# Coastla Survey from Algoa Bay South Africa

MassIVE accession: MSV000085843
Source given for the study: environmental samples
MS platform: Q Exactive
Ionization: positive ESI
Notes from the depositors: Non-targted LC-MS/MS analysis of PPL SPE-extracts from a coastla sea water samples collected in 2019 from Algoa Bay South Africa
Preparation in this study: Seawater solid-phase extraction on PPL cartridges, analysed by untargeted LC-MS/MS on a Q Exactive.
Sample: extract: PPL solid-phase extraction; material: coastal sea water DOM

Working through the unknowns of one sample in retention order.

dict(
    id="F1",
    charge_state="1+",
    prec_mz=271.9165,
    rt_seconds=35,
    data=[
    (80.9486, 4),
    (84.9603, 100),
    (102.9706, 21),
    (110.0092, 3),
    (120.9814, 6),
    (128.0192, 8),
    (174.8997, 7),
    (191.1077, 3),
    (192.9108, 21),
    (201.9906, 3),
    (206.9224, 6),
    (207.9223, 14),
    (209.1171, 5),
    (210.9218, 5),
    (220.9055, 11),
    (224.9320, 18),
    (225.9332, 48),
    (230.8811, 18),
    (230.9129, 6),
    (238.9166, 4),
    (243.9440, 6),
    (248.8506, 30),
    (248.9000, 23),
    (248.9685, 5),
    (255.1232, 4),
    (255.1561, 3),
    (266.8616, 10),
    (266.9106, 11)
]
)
Reads as inorganic or metal-containing ion.

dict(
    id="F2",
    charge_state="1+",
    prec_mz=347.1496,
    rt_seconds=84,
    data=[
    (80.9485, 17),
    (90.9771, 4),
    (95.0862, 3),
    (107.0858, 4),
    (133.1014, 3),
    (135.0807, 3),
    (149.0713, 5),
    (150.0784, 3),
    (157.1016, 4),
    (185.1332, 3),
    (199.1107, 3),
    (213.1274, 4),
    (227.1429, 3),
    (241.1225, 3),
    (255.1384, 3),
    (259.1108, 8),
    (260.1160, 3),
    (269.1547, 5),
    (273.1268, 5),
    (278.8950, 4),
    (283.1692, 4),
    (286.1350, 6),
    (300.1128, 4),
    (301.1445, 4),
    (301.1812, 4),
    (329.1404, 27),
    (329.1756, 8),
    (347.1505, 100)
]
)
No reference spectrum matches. Formula: undetermined. Neutral losses: H2O to 329.1404, CH2O2 to 301.1445. By mass alone: 157.1016 C12H13+, 135.0807 C9H11O+, 133.1014 C10H13+, 107.0858 C8H11+.

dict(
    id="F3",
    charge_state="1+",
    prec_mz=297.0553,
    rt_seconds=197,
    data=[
    (81.0452, 4, "C4H5N2+"),
    (84.9604, 7, "CH3Cl2+"),
    (109.0762, 9, "C6H9N2+"),
    (145.1005, 5, "C11H13+"),
    (149.0959, 4, "C10H13O+"),
    (158.9283, 4),
    (158.9763, 35, "C7H5Cl2+"),
    (161.0956, 3, "C11H13O+"),
    (172.9919, 10, "C8H7Cl2+"),
    (173.0963, 6, "C12H13O+"),
    (176.0389, 13, "C11H9Cl+•"),
    (176.9386, 5),
    (177.0907, 4),
    (186.9227, 6),
    (191.1064, 5),
    (200.9869, 20, "C9H7Cl2O+ (loss of C5H8N2)"),
    (204.9323, 13),
    (205.0854, 4),
    (205.1222, 4),
    (214.9185, 11),
    (217.1166, 5),
    (219.1023, 4),
    (222.9439, 4),
    (232.9280, 47),
    (250.9388, 30),
    (255.0091, 18, "C11H9Cl2N2O+ (loss of C3H6)"),
    (255.9442, 4),
    (297.0554, 100, "C14H15Cl2N2O+ precursor")
]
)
Composition C14H15Cl2N2O+; not identified further.

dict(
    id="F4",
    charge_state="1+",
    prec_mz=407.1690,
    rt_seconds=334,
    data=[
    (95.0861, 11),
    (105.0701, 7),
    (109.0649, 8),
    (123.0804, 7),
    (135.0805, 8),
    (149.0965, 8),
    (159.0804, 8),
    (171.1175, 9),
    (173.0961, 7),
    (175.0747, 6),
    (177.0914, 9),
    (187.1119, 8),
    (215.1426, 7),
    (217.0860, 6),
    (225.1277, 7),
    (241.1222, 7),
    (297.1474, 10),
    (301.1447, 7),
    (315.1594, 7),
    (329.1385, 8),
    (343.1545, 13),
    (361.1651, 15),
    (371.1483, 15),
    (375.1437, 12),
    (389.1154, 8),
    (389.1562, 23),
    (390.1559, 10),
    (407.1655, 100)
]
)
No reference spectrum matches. Formula: undetermined. Neutral losses: CH4O to 375.1437, 2 H2O to 371.1483, CH2O2 to 361.1651, CH2O2 + H2O to 343.1545. By mass alone: 149.0965 C10H13O+, 135.0805 C9H11O+, 123.0804 C8H11O+, 109.0649 C7H9O+, 105.0701 C8H9+.

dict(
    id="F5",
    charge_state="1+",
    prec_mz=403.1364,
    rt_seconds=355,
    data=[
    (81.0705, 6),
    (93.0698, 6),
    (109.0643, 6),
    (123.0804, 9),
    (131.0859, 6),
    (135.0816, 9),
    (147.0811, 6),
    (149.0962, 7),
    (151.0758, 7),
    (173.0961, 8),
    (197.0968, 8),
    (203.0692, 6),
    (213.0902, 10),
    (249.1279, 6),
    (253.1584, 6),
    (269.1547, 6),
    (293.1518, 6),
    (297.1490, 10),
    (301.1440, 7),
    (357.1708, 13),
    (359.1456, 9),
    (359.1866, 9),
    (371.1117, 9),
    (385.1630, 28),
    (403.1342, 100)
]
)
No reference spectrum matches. Formula: undetermined. Neutral losses: CH4O to 371.1117. By mass alone: 151.0758 C9H11O2+, 149.0962 C10H13O+, 131.0859 C10H11+, 123.0804 C8H11O+, 93.0698 C7H9+.

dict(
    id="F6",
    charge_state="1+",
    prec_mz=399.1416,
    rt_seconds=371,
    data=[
    (80.0372, 41),
    (81.0704, 53, "C6H9+"),
    (83.0500, 47, "C5H7O+"),
    (93.0704, 50, "C7H9+"),
    (107.0856, 63, "C8H11+"),
    (109.0653, 62, "C7H9O+"),
    (109.1018, 52, "C8H13+"),
    (111.0803, 62, "C7H11O+"),
    (121.1015, 60, "C9H13+"),
    (123.0809, 65, "C8H11O+"),
    (125.0601, 85, "C7H9O2+"),
    (133.1013, 65, "C10H13+"),
    (135.0804, 63, "C9H11O+"),
    (135.9595, 46),
    (146.1034, 50),
    (149.0958, 61, "C10H13O+"),
    (153.0545, 49, "C8H9O3+"),
    (159.1173, 78, "C12H15+"),
    (171.1180, 50),
    (175.1129, 47),
    (218.1597, 55),
    (227.1061, 64, "C15H15O2+"),
    (243.1403, 49),
    (355.1541, 100),
    (355.1935, 70),
    (357.1652, 61),
    (369.1376, 64)
]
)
Ion C20H24NaO7+, likely [M+Na]+ of C20H24O7; structure open. This ion alone may not settle the call.

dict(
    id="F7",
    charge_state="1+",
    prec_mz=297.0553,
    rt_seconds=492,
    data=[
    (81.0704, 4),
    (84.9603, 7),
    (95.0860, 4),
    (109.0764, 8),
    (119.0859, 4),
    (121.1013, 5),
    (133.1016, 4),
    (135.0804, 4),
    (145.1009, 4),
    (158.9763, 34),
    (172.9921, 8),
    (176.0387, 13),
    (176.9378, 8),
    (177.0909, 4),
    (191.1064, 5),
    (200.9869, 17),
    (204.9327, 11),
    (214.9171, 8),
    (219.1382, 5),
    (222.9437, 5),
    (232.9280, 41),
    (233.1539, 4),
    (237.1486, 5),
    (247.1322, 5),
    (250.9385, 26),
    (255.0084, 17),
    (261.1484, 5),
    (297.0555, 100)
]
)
Composition C14H15Cl2N2O+; not identified further.

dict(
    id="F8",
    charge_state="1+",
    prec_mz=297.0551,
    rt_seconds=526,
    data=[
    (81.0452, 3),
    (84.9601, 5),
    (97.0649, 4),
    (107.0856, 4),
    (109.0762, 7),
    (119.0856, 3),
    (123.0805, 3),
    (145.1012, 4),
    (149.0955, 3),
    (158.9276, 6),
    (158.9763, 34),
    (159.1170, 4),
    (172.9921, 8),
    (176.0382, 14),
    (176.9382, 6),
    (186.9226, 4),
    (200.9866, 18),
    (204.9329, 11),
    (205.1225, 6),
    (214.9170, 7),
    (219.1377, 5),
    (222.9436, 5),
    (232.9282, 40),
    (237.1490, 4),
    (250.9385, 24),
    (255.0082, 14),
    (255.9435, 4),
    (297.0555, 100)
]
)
Composition C14H15Cl2N2O+; not identified further.

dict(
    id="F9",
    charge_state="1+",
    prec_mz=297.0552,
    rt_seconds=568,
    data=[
    (81.0704, 6, "C6H9+"),
    (93.0704, 3, "C7H9+"),
    (95.0859, 5, "C7H11+"),
    (107.0860, 4, "C8H11+"),
    (109.0650, 3, "C7H9O+"),
    (109.0763, 9, "C6H9N2+"),
    (109.1015, 5, "C8H13+"),
    (119.0857, 3, "C9H11+"),
    (121.1013, 5, "C9H13+"),
    (123.1171, 3),
    (131.0856, 4, "C10H11+"),
    (133.1011, 4, "C10H13+"),
    (158.9761, 38, "C7H5Cl2+"),
    (159.1167, 3, "C12H15+"),
    (172.9920, 9, "C8H7Cl2+"),
    (173.1324, 3),
    (176.0388, 15, "C11H9Cl+•"),
    (177.0911, 3),
    (184.9912, 3, "C9H7Cl2+"),
    (200.9870, 21, "C9H7Cl2O+ (loss of C5H8N2)"),
    (205.1223, 3),
    (232.9278, 7),
    (250.9383, 5),
    (255.0083, 17, "C11H9Cl2N2O+ (loss of C3H6)"),
    (261.2215, 3),
    (265.1441, 3),
    (279.2309, 6),
    (297.0553, 100, "C14H15Cl2N2O+ precursor")
]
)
Likely imazalil, C=CCOC(Cn1ccnc1)c1ccc(Cl)cc1Cl (C14H14Cl2N2O, [M+H]+). A better scan would help confirm this.
Ranked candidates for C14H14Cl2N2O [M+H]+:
  84% imazalil, C=CCOC(Cn1ccnc1)c1ccc(Cl)cc1Cl
  16% none of these

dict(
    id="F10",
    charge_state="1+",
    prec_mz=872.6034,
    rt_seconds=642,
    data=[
    (86.0970, 7, "C5H12N+"),
    (104.1074, 100, "C5H14NO+"),
    (132.1021, 24, "C6H14NO2+"),
    (178.1073, 3),
    (533.2532, 2),
    (534.2565, 2),
    (544.3624, 3),
    (872.6053, 23, "C54H82NO8+ precursor")
]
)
Best ion formula, uncertain: C54H82NO8+.

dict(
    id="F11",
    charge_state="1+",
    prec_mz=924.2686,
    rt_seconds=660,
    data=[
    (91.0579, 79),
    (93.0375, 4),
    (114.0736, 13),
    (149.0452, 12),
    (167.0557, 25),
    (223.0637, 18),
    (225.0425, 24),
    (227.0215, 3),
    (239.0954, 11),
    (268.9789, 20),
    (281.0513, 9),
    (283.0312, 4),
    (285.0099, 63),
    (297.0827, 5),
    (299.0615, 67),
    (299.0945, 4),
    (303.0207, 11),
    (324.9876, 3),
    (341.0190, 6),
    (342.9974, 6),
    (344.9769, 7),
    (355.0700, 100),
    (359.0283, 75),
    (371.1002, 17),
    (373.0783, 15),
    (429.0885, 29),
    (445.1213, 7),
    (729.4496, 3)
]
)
Reads as siloxane background ion.

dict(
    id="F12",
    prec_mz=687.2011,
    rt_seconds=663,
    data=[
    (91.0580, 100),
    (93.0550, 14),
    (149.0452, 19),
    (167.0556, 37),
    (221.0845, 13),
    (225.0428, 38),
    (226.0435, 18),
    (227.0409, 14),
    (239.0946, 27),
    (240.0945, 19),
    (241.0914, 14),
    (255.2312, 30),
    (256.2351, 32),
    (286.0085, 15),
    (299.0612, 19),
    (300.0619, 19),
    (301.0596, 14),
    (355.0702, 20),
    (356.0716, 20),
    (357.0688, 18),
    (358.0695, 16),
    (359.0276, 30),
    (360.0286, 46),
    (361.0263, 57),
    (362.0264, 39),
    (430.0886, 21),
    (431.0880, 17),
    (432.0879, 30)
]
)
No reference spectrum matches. Formula: undetermined. By mass alone: 93.0550 C3H9O3+.

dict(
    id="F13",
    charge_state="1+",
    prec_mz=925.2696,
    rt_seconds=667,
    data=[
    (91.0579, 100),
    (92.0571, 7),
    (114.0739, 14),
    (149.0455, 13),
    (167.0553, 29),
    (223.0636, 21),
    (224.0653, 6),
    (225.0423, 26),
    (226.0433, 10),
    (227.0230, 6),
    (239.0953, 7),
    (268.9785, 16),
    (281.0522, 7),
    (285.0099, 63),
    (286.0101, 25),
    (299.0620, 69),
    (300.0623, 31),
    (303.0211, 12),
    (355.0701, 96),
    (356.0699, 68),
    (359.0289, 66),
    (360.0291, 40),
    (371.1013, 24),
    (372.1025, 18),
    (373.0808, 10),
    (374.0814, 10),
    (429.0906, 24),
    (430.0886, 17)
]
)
Reads as siloxane background ion.

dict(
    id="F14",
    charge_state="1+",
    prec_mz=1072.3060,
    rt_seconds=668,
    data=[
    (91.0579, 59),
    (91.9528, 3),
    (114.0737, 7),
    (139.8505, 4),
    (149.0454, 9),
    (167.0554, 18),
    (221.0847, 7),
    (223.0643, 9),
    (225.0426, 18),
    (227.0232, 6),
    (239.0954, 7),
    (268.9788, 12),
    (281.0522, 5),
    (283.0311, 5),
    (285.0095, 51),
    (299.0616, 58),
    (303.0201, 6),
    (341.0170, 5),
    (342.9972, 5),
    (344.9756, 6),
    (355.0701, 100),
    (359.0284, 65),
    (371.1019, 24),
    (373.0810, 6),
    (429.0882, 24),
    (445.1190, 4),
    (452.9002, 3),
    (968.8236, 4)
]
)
Reads as siloxane background ion.

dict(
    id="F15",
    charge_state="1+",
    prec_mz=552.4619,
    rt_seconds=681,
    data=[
    (76.0400, 8, "C2H6NO2+"),
    (81.0705, 7, "C6H9+"),
    (83.0861, 7, "C6H11+"),
    (90.0555, 100, "C3H8NO2+"),
    (93.0704, 3),
    (95.0860, 7, "C7H11+"),
    (97.0652, 3),
    (97.1017, 5, "C7H13+"),
    (107.0860, 5, "C8H11+"),
    (109.1015, 7, "C8H13+"),
    (111.1172, 3),
    (121.1014, 8, "C9H13+"),
    (123.1170, 5, "C9H15+"),
    (135.1167, 8, "C10H15+"),
    (149.1324, 7, "C11H17+"),
    (205.1948, 4),
    (223.2050, 4, "C15H27O+"),
    (252.2324, 6, "C16H30NO+"),
    (278.2850, 2),
    (280.2279, 4),
    (312.2532, 43, "C18H34NO3+"),
    (330.2640, 12, "C18H36NO4+")
]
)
[M+H]+ of C33H61NO5; a weak lead is CC(C)CCCCCCCC=CCCC(=O)OC(CCCCCCCCCCC(C)C)CC(=O)NCC(=O)O or something close to it.
Ranked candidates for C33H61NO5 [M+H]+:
  21% CC(C)CCCCCCCC=CCCC(=O)OC(CCCCCCCCCCC(C)C)CC(=O)NCC(=O)O
  7% 2-[8-[(Z)-pentadec-9-enoyl]oxyhexadecanoylamino]acetic acid, CCCCCC=CCCCCCCCC(=O)OC(CCCCCCCC)CCCCCCC(=O)NCC(=O)O
  72% none of these

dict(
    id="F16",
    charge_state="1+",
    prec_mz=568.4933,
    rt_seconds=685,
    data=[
    (81.0705, 7, "C6H9+"),
    (83.0861, 7, "C6H11+"),
    (90.0555, 100, "C3H8NO2+"),
    (93.0702, 3),
    (95.0859, 7, "C7H11+"),
    (97.1014, 7, "C7H13+"),
    (107.0855, 4, "C8H11+"),
    (109.1016, 4, "C8H13+"),
    (111.1168, 2),
    (121.1014, 7, "C9H13+"),
    (123.1171, 3),
    (135.1165, 7, "C10H15+"),
    (137.1326, 3),
    (149.1325, 3),
    (219.2109, 3),
    (237.2208, 11, "C16H29O+"),
    (266.2481, 5, "C17H32NO+"),
    (294.2432, 3),
    (326.2687, 36, "C19H36NO3+"),
    (344.2800, 15, "C19H38NO4+")
]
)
Ion C34H66NO5+, likely [M+H]+ of C34H65NO5; structure open.
Ranked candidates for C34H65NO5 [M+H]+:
  8% COC(=O)CNC(=O)CC(CCCCCCCCCCC(C)C)OC(=O)CCCCCCCCCCCC(C)C (in silico)
  7% CCCCCCCCCCCCCC(CC(=O)NCC(=O)OC)OC(=O)CCCCCCCCCCCC(C)C (in silico)
  85% none of these

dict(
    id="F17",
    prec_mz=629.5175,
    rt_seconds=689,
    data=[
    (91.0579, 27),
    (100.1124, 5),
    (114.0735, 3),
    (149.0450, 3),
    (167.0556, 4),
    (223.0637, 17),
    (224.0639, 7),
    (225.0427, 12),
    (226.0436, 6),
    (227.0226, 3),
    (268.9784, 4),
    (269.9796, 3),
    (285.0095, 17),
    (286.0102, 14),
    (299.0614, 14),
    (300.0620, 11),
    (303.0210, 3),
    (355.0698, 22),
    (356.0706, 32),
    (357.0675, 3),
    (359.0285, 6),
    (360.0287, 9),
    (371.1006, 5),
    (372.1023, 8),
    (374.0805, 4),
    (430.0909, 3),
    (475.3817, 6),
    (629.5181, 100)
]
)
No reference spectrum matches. Formula: undetermined. By mass alone: 100.1124 C6H14N+.

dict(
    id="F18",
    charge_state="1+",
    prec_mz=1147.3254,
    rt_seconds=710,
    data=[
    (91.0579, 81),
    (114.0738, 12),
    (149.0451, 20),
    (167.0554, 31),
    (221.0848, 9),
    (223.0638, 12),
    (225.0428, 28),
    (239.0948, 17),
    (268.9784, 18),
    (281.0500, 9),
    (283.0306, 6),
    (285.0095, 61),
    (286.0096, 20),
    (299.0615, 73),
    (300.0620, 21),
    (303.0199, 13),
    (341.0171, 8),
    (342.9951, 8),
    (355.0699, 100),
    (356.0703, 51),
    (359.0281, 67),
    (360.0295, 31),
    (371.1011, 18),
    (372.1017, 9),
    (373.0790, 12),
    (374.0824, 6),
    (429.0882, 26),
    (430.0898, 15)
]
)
Reads as siloxane background ion.

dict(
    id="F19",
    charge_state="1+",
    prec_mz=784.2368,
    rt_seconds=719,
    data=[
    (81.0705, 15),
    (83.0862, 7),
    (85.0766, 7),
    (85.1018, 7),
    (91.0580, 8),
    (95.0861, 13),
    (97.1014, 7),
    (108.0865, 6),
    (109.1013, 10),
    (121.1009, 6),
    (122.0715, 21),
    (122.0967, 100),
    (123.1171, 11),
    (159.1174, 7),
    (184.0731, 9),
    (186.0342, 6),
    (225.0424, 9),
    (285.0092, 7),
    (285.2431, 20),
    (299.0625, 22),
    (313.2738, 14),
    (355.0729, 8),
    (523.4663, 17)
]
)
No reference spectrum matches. Formula: undetermined. By mass alone: 123.1171 C9H15+, 122.0967 C8H12N+, 122.0715 C6H8N3+, 121.1009 C9H13+, 109.1013 C8H13+, 97.1014 C7H13+.
